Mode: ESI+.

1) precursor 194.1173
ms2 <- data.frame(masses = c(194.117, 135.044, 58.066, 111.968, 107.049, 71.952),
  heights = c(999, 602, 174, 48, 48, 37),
  annotation = c("C11H16NO2+ (precursor)", "C8H7O2+ loss of C3H9N", "C3H8N+", NA, "C7H7O+ loss of C4H9NO", NA))
Tentatively (4-carboxyphenyl)methyl-trimethylazanium, C[N+](C)(C)Cc1ccc(C(=O)O)cc1 (C11H16NO2, [M]+). Eluted at 371 s.
Ranked candidates for C11H16NO2 [M]+: (4-carboxyphenyl)methyl-trimethylazanium, C[N+](C)(C)Cc1ccc(C(=O)O)cc1, p=58%; (3-carboxyphenyl)methyl-trimethylazanium, C[N+](C)(C)Cc1cccc(C(=O)O)c1, p=6%; other, p=36%

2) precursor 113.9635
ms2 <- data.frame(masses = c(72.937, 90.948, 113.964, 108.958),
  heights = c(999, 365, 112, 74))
Likely iron adduct ion: FeC2H4NO+. Eluted at 344 s.

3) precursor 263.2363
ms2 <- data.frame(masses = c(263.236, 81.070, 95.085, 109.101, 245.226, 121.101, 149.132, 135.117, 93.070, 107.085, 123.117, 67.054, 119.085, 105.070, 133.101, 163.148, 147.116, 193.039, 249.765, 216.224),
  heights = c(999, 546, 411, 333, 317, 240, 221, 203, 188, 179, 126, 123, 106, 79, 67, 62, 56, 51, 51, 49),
  annotation = c("C18H31O+ (precursor)", "C6H9+", "C7H11+", "C8H13+", "C18H29+ loss of H2O", "C9H13+", "C11H17+", "C10H15+", "C7H9+", "C8H11+", "C9H15+", "C5H7+", "C9H11+", "C8H9+", "C10H13+", "C12H19+", "C11H15+", NA, NA, NA))
Composition C18H31O+; not identified further. Eluted at 361 s.

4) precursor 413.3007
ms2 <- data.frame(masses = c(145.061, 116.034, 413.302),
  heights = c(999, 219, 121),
  annotation = c("C5H9N2O3+", "C4H6NO3+", "C22H41N2O5+ (precursor)"))
Likely formula C22H42N2O6 ([M+H-H2O]+, ion C22H41N2O5+). Likely class: Carboxylic acids and derivatives. This scan alone may not settle the call. Eluted at 375 s.

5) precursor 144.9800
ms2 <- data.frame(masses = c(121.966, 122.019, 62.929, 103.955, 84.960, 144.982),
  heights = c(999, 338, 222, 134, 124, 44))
Likely inorganic or metal-containing ion. Eluted at 364 s.

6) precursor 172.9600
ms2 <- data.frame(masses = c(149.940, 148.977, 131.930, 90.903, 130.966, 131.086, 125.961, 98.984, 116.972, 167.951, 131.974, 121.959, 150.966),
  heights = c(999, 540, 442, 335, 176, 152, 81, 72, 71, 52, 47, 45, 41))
Likely inorganic or metal-containing ion. Eluted at 378 s.

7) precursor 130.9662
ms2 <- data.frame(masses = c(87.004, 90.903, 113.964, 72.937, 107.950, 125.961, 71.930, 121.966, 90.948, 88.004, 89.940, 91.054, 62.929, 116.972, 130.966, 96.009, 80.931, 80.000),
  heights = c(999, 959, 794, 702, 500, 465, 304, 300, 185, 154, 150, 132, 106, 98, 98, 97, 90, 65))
Likely inorganic or metal-containing ion. Eluted at 363 s.

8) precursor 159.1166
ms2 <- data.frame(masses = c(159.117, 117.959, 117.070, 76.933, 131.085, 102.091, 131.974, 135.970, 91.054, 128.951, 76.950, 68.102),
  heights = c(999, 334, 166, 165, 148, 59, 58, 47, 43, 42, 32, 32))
Composition C12H15+; not identified further. This scan alone may not settle the call. Eluted at 347 s.

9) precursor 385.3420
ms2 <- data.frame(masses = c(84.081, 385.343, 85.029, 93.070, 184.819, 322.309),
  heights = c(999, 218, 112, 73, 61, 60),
  annotation = c("C5H10N+", "C22H45N2O3+ (precursor)", "C4H5O2+", "C7H9+", NA, "C21H40NO+ loss of CH5NO2"))
Likely formula C22H44N2O3 ([M+H]+, ion C22H45N2O3+). Likely class: Carboxylic acids and derivatives. Eluted at 367 s.
Ranked candidates for C22H44N2O3 [M+H]+: 2-amino-6-(hexadecanoylamino)hexanoic acid, CCCCCCCCCCCCCCCC(=O)NCCCCC(N)C(=O)O, p=30%; Lys-C16:0, CCCCCCCCCCCCCCCC(=O)NC(CCCCN)C(=O)O, p=19%; other, p=51%

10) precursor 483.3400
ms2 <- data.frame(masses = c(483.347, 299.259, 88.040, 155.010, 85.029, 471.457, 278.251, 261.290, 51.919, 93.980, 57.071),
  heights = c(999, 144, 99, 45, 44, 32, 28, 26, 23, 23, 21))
Small ions: 88.040 C3H6NO2+, 85.029 C4H5O2+, 57.071 C4H9+. Formula: undetermined. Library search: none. Eluted at 342 s.

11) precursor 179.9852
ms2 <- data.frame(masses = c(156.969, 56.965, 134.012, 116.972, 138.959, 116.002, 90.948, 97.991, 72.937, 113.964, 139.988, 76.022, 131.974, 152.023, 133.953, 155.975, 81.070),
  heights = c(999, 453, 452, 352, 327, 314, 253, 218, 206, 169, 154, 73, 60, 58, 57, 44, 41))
Likely iron adduct ion: FeC5H6N3O+. Eluted at 373 s.

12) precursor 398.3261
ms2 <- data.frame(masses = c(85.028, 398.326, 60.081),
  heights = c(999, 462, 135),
  annotation = c("C4H5O2+", "C23H44NO4+ (precursor)", "C3H10N+"))
Likely formula C23H44NO4 ([M]+, ion C23H44NO4+). Likely class: Fatty Acyls. Eluted at 373 s.

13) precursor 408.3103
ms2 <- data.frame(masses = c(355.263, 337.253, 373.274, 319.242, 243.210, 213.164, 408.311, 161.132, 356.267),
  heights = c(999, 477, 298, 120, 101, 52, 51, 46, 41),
  annotation = c("C24H35O2+ loss of 2 H2O + NH3", "C24H33O+ loss of H9NO3", "C24H37O3+ loss of H2O + NH3", "C24H31+ loss of H11NO4", "C18H27+", "C16H21+", "C24H42NO4+ (precursor)", "C12H17+", NA))
[M+NH4]+ of C24H38O4; probably 7alpha-hydroxy-3-oxo-5beta-cholan-24-oate, CC(CCC(=O)O)C1CCC2C3C(O)CC4CC(=O)CCC4(C)C3CCC12C or a near isomer. Likely class: Steroids and steroid derivatives. Eluted at 348 s.
Ranked candidates for C24H38O4 [M+NH4]+: 12alpha-hydroxy-3-oxo-5beta-cholan-24-oate, CC(CCC(=O)O)C1CCC2C3CCC4CC(=O)CCC4(C)C3CC(O)C12C, p=28%; 7alpha-hydroxy-3-oxo-5beta-cholan-24-oate, CC(CCC(=O)O)C1CCC2C3C(O)CC4CC(=O)CCC4(C)C3CCC12C, p=21%; CC(CCC(=O)O)C1CCC2C3CC(=O)C4CC(O)CCC4(C)C3CCC12C, p=3%; other, p=48%

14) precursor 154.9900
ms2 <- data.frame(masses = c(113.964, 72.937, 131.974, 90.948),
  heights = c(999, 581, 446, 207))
Likely inorganic or metal-containing ion. Eluted at 363 s.

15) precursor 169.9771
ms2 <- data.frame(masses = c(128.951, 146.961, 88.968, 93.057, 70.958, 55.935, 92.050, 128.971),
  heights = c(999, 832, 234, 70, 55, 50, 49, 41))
Likely inorganic or metal-containing ion. Eluted at 350 s.

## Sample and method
Organism: Mus musculus
Instrument: Q Exactive
Setting: chronic disruption of rhythms
Strain: C57BL/6N
Latitude and longitude as deposited: 40.10 N, 107.25 W
Social defeat: SHC
Material: feces
Treatment: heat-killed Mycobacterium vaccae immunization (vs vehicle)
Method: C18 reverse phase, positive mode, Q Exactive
Time: day -1
Dataset: ONR Primary - Stool
